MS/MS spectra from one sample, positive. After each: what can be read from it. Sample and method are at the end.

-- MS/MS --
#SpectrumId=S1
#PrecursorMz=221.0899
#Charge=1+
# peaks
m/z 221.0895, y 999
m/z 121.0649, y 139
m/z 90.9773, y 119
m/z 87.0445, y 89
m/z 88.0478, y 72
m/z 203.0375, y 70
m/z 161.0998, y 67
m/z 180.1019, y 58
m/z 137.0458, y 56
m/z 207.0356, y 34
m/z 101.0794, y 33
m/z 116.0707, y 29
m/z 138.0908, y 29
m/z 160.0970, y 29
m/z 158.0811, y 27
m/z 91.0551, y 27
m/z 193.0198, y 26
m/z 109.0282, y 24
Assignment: Fragments with one fitting formula: 160.0970 C7H14NO3+, 158.0811 C7H12NO3+, 121.0649 C8H9O+, 116.0707 C5H10NO2+, 109.0282 C6H5O2+, 87.0445 C4H7O2+. It comes off at 62 s.

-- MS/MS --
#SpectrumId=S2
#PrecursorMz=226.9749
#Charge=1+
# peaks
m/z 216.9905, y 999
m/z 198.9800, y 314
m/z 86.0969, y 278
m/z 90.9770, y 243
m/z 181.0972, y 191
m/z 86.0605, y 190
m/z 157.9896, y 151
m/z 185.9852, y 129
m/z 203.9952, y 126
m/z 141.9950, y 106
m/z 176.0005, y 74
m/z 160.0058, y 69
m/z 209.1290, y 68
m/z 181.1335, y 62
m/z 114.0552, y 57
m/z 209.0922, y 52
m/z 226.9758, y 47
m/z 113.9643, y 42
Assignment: Reads as metal adduct ion. It comes off at 66 s.

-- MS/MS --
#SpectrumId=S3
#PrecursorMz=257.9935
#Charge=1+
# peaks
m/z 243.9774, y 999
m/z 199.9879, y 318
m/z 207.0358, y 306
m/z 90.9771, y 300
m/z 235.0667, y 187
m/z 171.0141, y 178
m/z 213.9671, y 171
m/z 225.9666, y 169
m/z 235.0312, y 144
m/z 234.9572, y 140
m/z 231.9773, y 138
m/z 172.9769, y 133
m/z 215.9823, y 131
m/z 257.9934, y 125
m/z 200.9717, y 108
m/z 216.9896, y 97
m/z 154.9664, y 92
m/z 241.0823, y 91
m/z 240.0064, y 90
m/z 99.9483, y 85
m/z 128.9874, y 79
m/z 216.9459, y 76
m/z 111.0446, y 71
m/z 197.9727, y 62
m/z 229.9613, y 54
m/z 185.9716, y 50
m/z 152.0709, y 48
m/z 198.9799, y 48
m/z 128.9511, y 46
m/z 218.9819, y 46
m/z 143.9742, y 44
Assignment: Likely iron adduct ion: FeC8H9N3O2Na+. It comes off at 65 s.

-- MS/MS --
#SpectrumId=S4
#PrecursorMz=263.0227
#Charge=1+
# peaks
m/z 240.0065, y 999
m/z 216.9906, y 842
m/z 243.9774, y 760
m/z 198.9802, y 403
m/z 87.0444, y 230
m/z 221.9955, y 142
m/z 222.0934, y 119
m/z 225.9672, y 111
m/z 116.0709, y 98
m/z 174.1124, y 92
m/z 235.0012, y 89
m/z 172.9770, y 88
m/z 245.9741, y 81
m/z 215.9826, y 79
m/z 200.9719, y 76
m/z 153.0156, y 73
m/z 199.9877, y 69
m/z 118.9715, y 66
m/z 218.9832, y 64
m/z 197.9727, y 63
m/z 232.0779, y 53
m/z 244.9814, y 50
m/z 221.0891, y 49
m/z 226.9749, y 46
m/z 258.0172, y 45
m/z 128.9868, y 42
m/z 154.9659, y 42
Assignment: Reads as metal adduct ion. It comes off at 66 s.

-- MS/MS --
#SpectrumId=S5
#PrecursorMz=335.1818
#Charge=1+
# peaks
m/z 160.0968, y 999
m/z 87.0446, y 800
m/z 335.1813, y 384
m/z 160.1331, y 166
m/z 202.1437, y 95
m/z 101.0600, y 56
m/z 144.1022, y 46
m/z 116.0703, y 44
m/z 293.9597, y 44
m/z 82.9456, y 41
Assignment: Fragments with one fitting formula: 160.1331 C8H18NO2+, 160.0968 C7H14NO3+, 101.0600 C5H9O2+, 87.0446 C4H7O2+. Candidate ion formulas, none certain: C14H27N2O7+ (score 0.15, explains 84%). It comes off at 62 s.

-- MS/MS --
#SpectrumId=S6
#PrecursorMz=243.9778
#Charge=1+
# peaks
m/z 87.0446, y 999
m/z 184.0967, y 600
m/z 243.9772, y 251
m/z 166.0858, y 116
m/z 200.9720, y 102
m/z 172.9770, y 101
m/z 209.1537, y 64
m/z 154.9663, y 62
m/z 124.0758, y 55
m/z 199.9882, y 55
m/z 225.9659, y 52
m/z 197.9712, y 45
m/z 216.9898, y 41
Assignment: Reads as inorganic or metal-containing ion. A better scan would help confirm this. It comes off at 67 s.

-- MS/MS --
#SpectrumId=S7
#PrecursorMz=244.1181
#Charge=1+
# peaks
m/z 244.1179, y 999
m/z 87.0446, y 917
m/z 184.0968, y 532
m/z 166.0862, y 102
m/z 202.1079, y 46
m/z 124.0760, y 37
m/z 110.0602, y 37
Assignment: Losses from the precursor: C2H4O2 to 184.0968. Candidate ion formulas, none certain: C11H18NO5+ (score 0.87, explains 81%). If right, neutral C11H17NO5, [M+H]+. Under C11H18NO5+: fragment formulas: 202.1079 C9H16NO4+, 184.0968 C9H14NO3+, 166.0862 C9H12NO2+, 124.0760 C7H10NO+, 110.0602 C6H8NO+, 87.0446 C4H7O2+. It comes off at 62 s.

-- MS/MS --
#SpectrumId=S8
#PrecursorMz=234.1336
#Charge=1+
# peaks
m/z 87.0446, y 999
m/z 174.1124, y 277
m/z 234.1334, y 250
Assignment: Tentatively 2-[2-acetyloxyethyl(2-hydroxyethyl)amino]ethyl acetate, CC(=O)OCCN(CCO)CCOC(C)=O (C10H19NO5, [M+H]+). It comes off at 69 s.
Chance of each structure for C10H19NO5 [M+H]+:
  2-[2-acetyloxyethyl(2-hydroxyethyl)amino]ethyl acetate, CC(=O)OCCN(CCO)CCOC(C)=O, p=0.64
  none of these, p=0.36
Fragment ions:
  m/z 87.0446 C4H7O2+
  m/z 174.1124 C8H16NO3+ (loss of C2H4O2)
  m/z 234.1334 C10H20NO5+ (precursor)

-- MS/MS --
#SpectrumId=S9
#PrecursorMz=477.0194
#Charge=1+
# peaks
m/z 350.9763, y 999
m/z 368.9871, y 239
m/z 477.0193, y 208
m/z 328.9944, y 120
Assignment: Reads as inorganic or metal-containing ion. It comes off at 65 s.

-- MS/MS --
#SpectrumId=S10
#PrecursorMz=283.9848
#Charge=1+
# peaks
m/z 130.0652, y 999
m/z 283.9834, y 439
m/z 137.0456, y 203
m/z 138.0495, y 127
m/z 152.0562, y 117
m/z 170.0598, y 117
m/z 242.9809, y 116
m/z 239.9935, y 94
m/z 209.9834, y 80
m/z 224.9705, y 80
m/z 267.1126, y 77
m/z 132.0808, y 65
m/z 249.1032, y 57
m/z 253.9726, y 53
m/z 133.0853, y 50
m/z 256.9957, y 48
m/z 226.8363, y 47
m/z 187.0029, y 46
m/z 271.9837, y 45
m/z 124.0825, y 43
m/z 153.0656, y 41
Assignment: Not annotated. It comes off at 73 s.

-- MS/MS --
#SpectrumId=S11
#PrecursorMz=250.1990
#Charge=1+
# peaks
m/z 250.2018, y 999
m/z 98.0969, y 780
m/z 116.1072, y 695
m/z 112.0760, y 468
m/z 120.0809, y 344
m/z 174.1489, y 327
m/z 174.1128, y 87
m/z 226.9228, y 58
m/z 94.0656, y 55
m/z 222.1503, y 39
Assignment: Best ion formula, uncertain: C12H28NO4+. It comes off at 76 s.
Fragment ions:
  m/z 94.0656 C6H8N+
  m/z 98.0969 C6H12N+
  m/z 112.0760 C6H10NO+
  m/z 116.1072 C6H14NO+
  m/z 120.0809 C8H10N+
  m/z 174.1489 C9H20NO2+ (loss of C3H8O2)
  m/z 250.2018 C12H28NO4+ (precursor)

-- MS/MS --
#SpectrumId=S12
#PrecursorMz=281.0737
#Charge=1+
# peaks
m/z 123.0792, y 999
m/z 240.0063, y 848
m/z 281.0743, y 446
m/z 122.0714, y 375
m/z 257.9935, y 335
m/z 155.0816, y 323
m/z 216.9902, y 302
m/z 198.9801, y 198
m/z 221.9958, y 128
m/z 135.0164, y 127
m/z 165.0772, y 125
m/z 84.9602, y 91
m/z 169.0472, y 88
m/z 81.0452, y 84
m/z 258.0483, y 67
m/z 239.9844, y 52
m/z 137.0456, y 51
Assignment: Losses from the precursor: C6H10O4 to 135.0164. Fragments with one fitting formula: 155.0816 C7H11N2O2+, 137.0456 C5H5N4O+, 81.0452 C4H5N2+. It comes off at 66 s.

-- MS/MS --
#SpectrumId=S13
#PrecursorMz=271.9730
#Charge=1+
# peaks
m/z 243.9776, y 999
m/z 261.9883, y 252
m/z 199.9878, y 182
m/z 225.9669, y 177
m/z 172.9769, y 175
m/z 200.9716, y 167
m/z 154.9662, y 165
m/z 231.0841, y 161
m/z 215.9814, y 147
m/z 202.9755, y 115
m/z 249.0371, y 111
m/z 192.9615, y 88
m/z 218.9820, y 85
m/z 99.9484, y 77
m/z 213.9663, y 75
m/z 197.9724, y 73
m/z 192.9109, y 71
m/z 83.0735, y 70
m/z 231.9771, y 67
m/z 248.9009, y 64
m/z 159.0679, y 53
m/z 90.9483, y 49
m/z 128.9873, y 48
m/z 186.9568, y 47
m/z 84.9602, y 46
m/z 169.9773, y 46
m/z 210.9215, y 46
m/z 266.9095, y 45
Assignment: Reads as inorganic or metal-containing ion. It comes off at 67 s.

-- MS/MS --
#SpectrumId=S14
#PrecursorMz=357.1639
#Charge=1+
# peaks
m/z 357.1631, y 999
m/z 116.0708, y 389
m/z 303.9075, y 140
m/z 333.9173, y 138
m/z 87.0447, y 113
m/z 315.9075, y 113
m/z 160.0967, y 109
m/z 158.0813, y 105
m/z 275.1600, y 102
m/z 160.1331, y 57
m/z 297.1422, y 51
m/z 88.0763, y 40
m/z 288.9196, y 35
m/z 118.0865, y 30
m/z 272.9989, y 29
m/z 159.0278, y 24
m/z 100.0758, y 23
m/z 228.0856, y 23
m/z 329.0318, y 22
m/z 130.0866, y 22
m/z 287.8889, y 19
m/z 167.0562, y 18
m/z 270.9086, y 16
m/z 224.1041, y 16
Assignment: Losses from the precursor: C2H4O2 to 297.1422. Fragments with one fitting formula: 160.1331 C8H18NO2+, 160.0967 C7H14NO3+, 158.0813 C7H12NO3+, 130.0866 C6H12NO2+, 118.0865 C5H12NO2+, 116.0708 C5H10NO2+, 100.0758 C5H10NO+, 88.0763 C4H10NO+, 87.0447 C4H7O2+. It comes off at 66 s.

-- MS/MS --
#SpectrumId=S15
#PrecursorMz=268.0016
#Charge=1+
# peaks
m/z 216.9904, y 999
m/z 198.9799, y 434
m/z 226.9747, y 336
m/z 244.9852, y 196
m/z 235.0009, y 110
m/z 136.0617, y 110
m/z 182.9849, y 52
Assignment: Best ion formula, uncertain: C11H7ClNO5+. It comes off at 64 s.

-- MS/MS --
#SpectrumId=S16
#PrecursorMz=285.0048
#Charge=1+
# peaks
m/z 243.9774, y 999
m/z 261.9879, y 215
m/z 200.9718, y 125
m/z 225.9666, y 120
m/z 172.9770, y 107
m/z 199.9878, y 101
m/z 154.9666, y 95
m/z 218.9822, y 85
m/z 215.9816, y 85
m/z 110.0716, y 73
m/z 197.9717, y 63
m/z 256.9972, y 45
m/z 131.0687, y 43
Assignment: Reads as inorganic or metal-containing ion. It comes off at 66 s.

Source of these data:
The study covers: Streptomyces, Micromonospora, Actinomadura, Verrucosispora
Acquired on: Q Exactive
Extract: ethyl acetate
Time: 7 days
Medium: medium A1
Method: Q Exactive, C18, positive mode
Material: bacterial culture crude extract
Strain: PTE-005
Data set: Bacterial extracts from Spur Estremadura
